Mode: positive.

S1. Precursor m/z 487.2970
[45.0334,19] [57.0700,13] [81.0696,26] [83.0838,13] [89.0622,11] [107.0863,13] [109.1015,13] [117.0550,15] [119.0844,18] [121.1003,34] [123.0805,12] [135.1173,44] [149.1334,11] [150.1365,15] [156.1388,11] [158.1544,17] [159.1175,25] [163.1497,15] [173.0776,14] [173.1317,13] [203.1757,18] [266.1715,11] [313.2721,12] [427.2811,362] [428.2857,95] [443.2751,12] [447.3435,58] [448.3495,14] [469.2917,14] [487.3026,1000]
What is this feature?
Ion C27H44NaO6+, likely [M+Na]+ of C27H44O6; structure open. Class: Prenol lipids. Another ion of the same compound would help confirm this. tR 9.7 min.
Peaks: 45.0334 C2H5O+; 81.0696 C6H9+; 117.0550 C5H9O3+; 121.1003 C9H13+; 135.1173 C10H15+; 159.1175 C12H15+; 427.2811 C25H40NaO4+; 487.3026 precursor

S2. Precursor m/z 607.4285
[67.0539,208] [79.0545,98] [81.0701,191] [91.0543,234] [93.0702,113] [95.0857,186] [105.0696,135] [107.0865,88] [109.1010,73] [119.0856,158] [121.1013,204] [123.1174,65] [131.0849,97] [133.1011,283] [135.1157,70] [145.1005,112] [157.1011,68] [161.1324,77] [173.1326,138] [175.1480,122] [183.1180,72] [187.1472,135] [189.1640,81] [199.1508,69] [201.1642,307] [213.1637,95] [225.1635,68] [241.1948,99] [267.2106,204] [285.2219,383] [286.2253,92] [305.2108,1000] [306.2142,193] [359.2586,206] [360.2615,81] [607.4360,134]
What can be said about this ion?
Ion formula probably C39H59O5+. tR 10.8 min.
Peaks: 67.0539 C5H7+; 79.0545 C6H7+; 81.0701 C6H9+; 91.0543 C7H7+; 93.0702 C7H9+; 95.0857 C7H11+; 105.0696 C8H9+; 107.0865 C8H11+; 109.1010 C8H13+; 119.0856 C9H11+; 121.1013 C9H13+; 123.1174 C9H15+; 131.0849 C10H11+; 133.1011 C10H13+; 145.1005 C11H13+; 157.1011 C12H13+; 161.1324 C12H17+; 173.1326 C13H17+; 175.1480 C13H19+; 187.1472 C14H19+; 189.1640 C14H21+; 201.1642 C15H21+; 213.1637 C16H21+; 225.1635 C17H21+; 241.1948 C18H25+; 267.2106 C20H27+; 285.2219 C20H29O+; 305.2108 C19H29O3+; 359.2586 C23H35O3+; 607.4360 precursor

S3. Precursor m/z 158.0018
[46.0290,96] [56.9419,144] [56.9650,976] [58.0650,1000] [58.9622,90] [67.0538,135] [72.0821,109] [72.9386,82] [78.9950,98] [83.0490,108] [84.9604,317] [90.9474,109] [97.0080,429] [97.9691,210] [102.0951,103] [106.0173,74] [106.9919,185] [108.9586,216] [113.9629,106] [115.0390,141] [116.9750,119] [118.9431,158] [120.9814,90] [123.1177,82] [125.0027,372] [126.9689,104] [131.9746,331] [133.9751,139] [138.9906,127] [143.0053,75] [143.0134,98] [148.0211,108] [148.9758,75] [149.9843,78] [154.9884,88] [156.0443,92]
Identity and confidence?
Probably not a sample metabolite as such: calcium adduct ion, CaC6H7ONa+. tR 2.7 min.

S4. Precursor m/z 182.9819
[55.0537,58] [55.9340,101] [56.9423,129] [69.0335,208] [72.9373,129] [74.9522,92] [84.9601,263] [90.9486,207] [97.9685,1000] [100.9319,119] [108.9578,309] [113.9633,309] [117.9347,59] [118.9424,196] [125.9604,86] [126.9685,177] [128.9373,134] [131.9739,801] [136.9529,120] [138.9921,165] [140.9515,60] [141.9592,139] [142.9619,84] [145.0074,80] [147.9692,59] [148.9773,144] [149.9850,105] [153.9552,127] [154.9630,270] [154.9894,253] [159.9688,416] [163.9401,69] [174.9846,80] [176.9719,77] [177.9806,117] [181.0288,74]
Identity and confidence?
Reads as inorganic or metal-containing ion. tR 0.6 min.

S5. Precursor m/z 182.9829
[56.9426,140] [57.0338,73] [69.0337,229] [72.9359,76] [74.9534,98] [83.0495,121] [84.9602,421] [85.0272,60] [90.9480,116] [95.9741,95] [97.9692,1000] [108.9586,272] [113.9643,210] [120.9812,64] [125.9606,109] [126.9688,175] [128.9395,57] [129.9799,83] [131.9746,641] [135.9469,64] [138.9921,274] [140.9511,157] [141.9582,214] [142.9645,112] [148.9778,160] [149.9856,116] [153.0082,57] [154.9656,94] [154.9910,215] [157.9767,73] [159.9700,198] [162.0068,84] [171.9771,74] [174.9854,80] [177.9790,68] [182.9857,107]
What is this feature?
Reads as inorganic or metal-containing ion. tR 4.7 min.

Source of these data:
Species: Taonia atomaria
Mass spectrometer: LCMS q-TOF
Preparation in this study: Thallus parts dipped 5 s in MeOH, dried under N2, redissolved in MeOH; UHPLC Kinetex Phenyl-Hexyl column, Bruker QToF Impact II, positive ESI.
Material: thallus surface
Extract: methanol surface dip (5 s)
Study: Taonia atomaria intrathallE project LCMS pos
Accession: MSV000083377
